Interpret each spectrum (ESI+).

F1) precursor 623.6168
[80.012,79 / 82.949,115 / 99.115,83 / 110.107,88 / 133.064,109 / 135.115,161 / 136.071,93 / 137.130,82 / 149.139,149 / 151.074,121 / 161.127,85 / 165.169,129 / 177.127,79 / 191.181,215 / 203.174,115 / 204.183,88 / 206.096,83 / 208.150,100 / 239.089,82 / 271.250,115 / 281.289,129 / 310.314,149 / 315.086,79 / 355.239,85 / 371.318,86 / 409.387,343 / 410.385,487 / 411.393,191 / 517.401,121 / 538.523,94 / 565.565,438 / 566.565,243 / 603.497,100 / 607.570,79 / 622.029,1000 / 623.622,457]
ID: Small ions: 149.139 C5H17N4O+, 99.115 C7H15+. tR 1047 s.

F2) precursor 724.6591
[95.085,51 <C7H11+> / 109.101,157 <C8H13+> / 121.100,44 <C9H13+> / 123.116,77 <C9H15+> / 127.110,29 / 135.118,67 <C10H15+> / 137.132,59 <C10H17+> / 147.116,38 / 149.131,102 <C11H17+> / 151.149,26 / 161.135,32 / 163.147,117 <C12H19+> / 175.147,25 / 177.162,55 <C13H21+> / 189.164,53 <C14H21+> / 191.179,500 <C14H23+> / 192.183,91 / 203.179,79 <C15H23+> / 205.195,155 <C15H25+> / 217.194,138 <C16H25+> / 218.199,31 / 219.210,156 <C16H27+> / 229.195,24 / 231.210,48 <C17H27+> / 245.225,36 / 257.224,25 / 271.238,42 / 301.288,57 <C22H37+> / 347.962,28 / 407.363,35 / 409.382,1000 <C30H49+> / 410.385,324 / 411.389,53 / 425.374,63 <C30H49O+> / 689.622,112 <C48H81O2+> / 690.619,46 <C47H80NO2+>]
ID: Best ion formula, uncertain: C48H86NO3+. This ion alone may not settle the call. Confidence 0.85. tR 1085 s.

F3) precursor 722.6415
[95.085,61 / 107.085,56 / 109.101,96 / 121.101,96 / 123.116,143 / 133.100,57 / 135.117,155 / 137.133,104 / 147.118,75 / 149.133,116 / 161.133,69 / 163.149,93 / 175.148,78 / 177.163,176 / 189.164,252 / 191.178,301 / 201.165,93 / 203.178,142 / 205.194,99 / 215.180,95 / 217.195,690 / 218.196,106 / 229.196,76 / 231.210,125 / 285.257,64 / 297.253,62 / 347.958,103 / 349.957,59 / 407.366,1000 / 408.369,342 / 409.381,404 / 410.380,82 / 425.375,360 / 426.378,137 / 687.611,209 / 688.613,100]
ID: Small ions: 163.149 C12H19+, 149.133 C11H17+, 137.133 C10H17+. Formula candidates: C48H84NO3+ (89% of fragment height). tR 1114 s.

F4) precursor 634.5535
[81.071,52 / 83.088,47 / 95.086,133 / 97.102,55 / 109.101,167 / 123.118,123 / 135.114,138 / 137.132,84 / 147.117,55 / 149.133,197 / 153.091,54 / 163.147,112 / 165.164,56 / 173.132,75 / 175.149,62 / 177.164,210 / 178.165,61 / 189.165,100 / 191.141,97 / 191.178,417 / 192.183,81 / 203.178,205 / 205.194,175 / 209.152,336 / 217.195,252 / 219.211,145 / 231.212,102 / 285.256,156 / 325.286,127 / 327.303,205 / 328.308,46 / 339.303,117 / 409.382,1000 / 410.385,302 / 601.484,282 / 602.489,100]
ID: Small ions: 123.118 C9H15+, 97.102 C7H13+, 81.071 C6H9+. Formula candidates: C43H72NO2+ (90% of fragment height). tR 1169 s.

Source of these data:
Mass spectrometer: Maxis II q-TOF
Study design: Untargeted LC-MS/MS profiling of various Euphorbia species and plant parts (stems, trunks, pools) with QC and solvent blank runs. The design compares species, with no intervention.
Run type: blank
Dataset: Various plant parts
